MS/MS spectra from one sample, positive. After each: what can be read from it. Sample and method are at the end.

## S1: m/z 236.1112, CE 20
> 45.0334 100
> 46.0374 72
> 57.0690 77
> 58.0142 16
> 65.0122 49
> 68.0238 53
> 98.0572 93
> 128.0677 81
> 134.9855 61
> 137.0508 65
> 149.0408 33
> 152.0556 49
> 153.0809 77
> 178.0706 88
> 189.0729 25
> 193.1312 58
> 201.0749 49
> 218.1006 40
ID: Mass differences fit H2O to 218.1006, H2O + NH3 to 201.0749. Fragments with one fitting formula: 57.0690 C4H9+, 45.0334 C2H5O+. Formula: undetermined. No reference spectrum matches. RT = 3.8 min

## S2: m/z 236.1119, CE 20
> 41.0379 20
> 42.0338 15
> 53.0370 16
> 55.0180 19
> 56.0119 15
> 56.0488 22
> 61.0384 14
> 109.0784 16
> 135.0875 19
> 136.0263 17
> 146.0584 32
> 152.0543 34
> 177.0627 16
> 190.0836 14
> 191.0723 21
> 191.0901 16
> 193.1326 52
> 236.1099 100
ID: Mass differences fit CH3NO to 191.0901, C6H12O6 to 56.0488. Fragments with one fitting formula: 56.0488 C3H6N+, 56.0119 C2H2NO+, 55.0180 C3H3O+, 42.0338 C2H4N+, 41.0379 C3H5+. Formula: undetermined. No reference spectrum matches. RT = 3.7 min

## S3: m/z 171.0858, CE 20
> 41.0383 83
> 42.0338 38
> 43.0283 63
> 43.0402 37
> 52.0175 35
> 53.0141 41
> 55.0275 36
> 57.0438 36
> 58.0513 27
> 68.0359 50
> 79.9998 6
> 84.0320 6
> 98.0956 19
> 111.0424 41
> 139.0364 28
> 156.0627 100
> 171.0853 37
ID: Ion formula C6H11N4O2+; adduct and structure open. Likely class: Diazines. This scan alone may not settle the call. Estimated probability 0.98. RT = 3.7 min.
Assigned peaks: 171.0853 precursor | 57.0438 C2H5N2+ | 55.0275 C2H3N2+ | 53.0141 C2HN2+ | 52.0175 C3H2N+ | 42.0338 C2H4N+ | 41.0383 C3H5+

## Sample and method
Organism: Homo sapiens
Instrument: Bruker TIMS tof MS
Preparation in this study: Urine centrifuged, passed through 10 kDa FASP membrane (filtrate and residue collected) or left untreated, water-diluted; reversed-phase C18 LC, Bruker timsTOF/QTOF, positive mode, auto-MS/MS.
Extract: FASP filtrate
Material: urine
Sample: factor: Metabolite peak Area; chromatography: Reversed phase; Bruker Intensity Solo 1.8 C18-2 (2.1 × 100 mm 1.8 μm 90 Å); sample source: Urine
Title: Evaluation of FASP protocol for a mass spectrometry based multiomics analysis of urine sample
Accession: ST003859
